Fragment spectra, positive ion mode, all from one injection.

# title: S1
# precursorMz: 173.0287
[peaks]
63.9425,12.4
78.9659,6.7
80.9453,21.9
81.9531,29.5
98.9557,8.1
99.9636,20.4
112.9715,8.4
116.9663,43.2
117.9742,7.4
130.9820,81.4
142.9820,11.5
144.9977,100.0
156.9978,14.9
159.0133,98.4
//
Likely inorganic or metal-containing ion. (p = 0.80). Observed at 1699 s.

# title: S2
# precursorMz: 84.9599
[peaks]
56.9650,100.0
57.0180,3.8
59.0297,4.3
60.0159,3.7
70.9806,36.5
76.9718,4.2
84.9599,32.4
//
Likely calcium adduct ion: CaCHO2+. This scan alone may not settle the call. (p = 0.92). Observed at 1698 s.

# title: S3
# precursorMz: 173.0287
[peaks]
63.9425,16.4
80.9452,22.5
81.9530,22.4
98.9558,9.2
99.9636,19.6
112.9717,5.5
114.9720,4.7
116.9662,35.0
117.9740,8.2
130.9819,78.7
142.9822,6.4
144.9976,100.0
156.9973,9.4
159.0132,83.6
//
Likely inorganic or metal-containing ion. (p = 0.80). Observed at 1696 s.

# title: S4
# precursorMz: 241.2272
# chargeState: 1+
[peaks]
55.0544,13.3 (C4H7+)
57.0700,10.4 (C4H9+)
61.0397,19.0
69.0700,32.3 (C5H9+)
71.0858,7.9 (C5H11+)
72.0809,9.7 (C4H10N+)
73.0398,100.0 (C2H5N2O+)
83.0856,35.0 (C6H11+)
85.1014,5.4 (C6H13+)
97.1013,10.6 (C7H13+)
111.1168,11.6 (C8H15+)
125.1322,4.9 (C9H17+)
198.2213,6.1 (C13H28N+)
241.2273,27.8 (C14H29N2O+ (precursor))
//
Ion C14H29N2O+, likely [M+H]+ of C14H28N2O; structure open. (p = 0.89). Observed at 1696 s.
Candidates for C14H28N2O [M+H]+, with the chance of each: 8% 4-undecylimidazolidin-2-one, CCCCCCCCCCCC1CNC(=O)N1; 7% 5,5-dipentyl-1,3-diazinan-2-one, CCCCCC1(CCCCC)CNC(=O)NC1; 4% 4,5,6-tri(propan-2-yl)-1,3-diazepan-2-one, CC(C)C1CNC(=O)NC(C(C)C)C1C(C)C; 3% CCCCCC1(CCCCC)CCNC(=O)N1 (in silico); 78% not listed

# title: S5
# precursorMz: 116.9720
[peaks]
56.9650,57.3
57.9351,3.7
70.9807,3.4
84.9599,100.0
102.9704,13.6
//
Likely inorganic or metal-containing ion. (p = 0.80). Observed at 1699 s.

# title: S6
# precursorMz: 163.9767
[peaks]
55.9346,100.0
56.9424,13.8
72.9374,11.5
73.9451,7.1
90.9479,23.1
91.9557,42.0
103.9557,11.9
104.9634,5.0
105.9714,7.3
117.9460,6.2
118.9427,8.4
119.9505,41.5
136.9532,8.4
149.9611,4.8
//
Likely inorganic or metal-containing ion. (p = 0.80). Observed at 1700 s.

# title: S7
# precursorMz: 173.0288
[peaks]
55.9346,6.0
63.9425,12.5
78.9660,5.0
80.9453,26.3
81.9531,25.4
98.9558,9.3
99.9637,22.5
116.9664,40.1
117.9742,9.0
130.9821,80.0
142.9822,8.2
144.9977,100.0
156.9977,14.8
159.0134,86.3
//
Likely inorganic or metal-containing ion. (p = 0.80). Observed at 1701 s.

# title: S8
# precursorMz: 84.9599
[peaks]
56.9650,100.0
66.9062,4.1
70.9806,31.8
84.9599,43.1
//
Likely calcium adduct ion: CaCHO2+. This scan alone may not settle the call. (p = 0.92). Observed at 1701 s.

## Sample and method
Organism or sample type: Mus musculus
MS platform: Orbitrap ID-X
Preparation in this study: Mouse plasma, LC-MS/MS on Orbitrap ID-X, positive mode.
Time: 3 h
Method: positive mode, Orbitrap ID-X
Material: plasma
Treatment: Daboia russelii venom
Dataset: Snake Metabolomics bothrops Daboia
Tags: Snake Metabolomics
Accession: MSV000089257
